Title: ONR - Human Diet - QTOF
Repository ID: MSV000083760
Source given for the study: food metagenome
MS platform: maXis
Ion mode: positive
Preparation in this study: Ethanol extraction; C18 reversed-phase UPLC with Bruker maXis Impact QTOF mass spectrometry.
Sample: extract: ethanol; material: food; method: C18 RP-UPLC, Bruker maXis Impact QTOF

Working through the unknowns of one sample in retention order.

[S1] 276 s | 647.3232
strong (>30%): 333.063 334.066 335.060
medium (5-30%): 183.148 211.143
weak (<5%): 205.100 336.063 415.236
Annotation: Likely formula C31H46N6O7S ([M+H]+, ion C31H47N6O7S+). This scan alone may not settle the call.

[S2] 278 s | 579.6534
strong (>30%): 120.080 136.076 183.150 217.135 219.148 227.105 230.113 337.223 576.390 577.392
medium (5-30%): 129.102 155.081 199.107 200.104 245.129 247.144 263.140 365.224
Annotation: Low-mass fragments fit 155.081 C7H11N2O2+, 136.076 C8H10NO+. Formula: undetermined. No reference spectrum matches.

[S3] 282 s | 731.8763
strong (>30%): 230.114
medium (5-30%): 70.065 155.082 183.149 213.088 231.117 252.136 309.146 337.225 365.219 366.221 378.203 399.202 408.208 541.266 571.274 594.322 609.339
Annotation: Low-mass fragments fit 155.082 C7H11N2O2+, 70.065 C4H8N+. Formula: undetermined. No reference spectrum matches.

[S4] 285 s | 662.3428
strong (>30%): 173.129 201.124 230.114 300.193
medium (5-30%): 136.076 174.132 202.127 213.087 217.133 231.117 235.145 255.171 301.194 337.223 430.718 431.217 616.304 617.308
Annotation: Low-mass fragments fit 173.129 C8H17N2O2+, 136.076 C8H10NO+. Formula: undetermined. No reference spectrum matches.

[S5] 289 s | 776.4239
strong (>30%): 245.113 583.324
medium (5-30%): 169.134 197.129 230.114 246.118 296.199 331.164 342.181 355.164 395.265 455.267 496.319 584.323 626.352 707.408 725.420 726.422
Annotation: Low-mass fragments fit 169.134 C9H17N2O+. Formula: undetermined. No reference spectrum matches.

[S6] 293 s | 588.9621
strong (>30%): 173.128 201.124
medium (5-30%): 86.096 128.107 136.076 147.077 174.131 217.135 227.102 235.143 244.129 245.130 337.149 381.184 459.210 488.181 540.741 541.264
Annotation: Low-mass fragments fit 147.077 C5H11N2O3+, 136.076 C8H10NO+. Formula: undetermined. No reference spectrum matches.

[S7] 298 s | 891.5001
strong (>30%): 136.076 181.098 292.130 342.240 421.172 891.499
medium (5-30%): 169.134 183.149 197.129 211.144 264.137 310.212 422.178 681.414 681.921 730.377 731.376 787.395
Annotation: Low-mass fragments fit 169.134 C9H17N2O+, 136.076 C8H10NO+. Formula: undetermined. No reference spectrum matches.

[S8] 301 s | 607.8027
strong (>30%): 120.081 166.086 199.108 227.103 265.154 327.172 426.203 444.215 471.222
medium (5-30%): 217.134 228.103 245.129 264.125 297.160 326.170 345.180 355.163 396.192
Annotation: Low-mass fragments fit 120.081 C8H10N+. Formula: undetermined. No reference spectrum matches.

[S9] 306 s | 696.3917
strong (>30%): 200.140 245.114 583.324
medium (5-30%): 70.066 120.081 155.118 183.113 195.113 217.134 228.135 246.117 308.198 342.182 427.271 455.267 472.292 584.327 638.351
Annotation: Low-mass fragments fit 155.118 C8H15N2O+, 120.081 C8H10N+, 70.066 C4H8N+. Formula: undetermined. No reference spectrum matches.

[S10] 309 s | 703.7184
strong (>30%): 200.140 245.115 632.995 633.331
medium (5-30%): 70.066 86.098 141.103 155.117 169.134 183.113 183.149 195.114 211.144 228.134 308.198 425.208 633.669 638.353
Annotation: Low-mass fragments fit 169.134 C9H17N2O+, 70.066 C4H8N+. Formula: undetermined. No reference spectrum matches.

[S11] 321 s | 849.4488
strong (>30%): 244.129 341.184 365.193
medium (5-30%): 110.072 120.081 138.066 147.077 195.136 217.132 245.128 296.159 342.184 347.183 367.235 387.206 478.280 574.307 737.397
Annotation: Low-mass fragments fit 147.077 C5H11N2O3+, 138.066 C6H8N3O+, 120.081 C8H10N+. Formula: undetermined. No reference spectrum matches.

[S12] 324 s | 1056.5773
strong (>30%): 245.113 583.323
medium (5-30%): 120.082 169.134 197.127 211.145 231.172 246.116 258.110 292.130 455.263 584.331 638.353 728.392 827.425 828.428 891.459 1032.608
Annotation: Low-mass fragments fit 169.134 C9H17N2O+. Formula: undetermined. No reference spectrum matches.

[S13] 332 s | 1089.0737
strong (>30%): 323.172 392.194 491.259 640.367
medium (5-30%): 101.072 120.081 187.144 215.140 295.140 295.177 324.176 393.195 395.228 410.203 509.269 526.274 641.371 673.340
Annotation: Low-mass fragments fit 120.081 C8H10N+, 101.072 C4H9N2O+. Formula: undetermined. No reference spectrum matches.

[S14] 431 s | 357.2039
strong (>30%): 93.071 95.087 [C7H11+] 105.070 [C8H9+] 107.085 [C8H11+] 119.085 [C9H11+] 121.102 [C9H13+] 133.101 [C10H13+] 147.118 [C11H15+] 165.090 [C10H13O2+] 175.148 [C13H19+] 189.163 [C14H21+] 217.159 [C15H21O+] 257.152 [C15H22NaO2+]
medium (5-30%): 123.041 [C5H8NaO2+] 131.086 [C10H11+] 135.081 [C9H11O+] 161.097 [C11H13O+] 175.112 [C12H15O+]
Annotation: Likely formula C20H30O4 ([M+Na]+, ion C20H30NaO4+).
Candidates for C20H30O4 [M+Na]+, with the chance of each: Crispanone, CC=C(C)C(=O)OC1C=C(C)CCC2(O)C(C(C)C)CC(=O)C12C, p=18%; Lapidine, CC=C(C)C(=O)OC1CC(C)=CC(=O)C2(C)CCC(O)(C(C)C)C12, p=9%; none of these, p=73%

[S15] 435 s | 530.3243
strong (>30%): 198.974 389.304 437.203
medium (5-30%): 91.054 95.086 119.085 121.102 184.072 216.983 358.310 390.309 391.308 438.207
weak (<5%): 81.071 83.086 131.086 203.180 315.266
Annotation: The ion is C27H49NO7P+.

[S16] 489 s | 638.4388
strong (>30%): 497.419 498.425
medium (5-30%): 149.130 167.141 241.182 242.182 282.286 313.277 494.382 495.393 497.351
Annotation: The ion is C32H65NO9P+.

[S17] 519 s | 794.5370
strong (>30%): 184.074 [C5H15NO4P+]
medium (5-30%): 80.948 185.076 379.284 [C23H39O4+] 437.192 438.295 439.304 606.554 776.524 [C44H75NO8P+ (H2O lost)]
weak (<5%): 437.245 605.555 657.586 777.532 794.531 [C44H77NO9P+ (precursor)]
Annotation: Probably PC 36:6;O, C44H76NO9P, as [M+H]+.

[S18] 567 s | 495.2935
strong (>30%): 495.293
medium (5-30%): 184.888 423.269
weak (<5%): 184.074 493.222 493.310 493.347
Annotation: Ion formula probably C25H44NaO8+. This scan alone may not settle the call.

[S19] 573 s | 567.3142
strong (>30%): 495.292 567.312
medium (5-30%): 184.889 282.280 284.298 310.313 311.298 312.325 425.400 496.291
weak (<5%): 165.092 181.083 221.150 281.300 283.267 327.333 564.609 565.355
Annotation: Low-mass fragments fit 165.092 C10H13O2+. Formula: undetermined. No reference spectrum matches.

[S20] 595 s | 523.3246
strong (>30%): 523.324 [C27H48NaO8+ (precursor)]
medium (5-30%): 451.305
weak (<5%): 81.070 [C6H9+] 184.076 209.081 [C11H13O4+] 257.066 [C11H13O7+] 452.305 481.281 482.275 521.305
Annotation: Likely formula C27H48O8 ([M+Na]+, ion C27H48NaO8+). This scan alone may not settle the call.

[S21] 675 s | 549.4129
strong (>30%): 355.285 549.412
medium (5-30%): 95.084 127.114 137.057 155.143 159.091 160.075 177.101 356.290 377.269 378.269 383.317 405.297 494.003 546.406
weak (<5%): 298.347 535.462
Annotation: The ion is C31H58NaO6+. This scan alone may not settle the call.
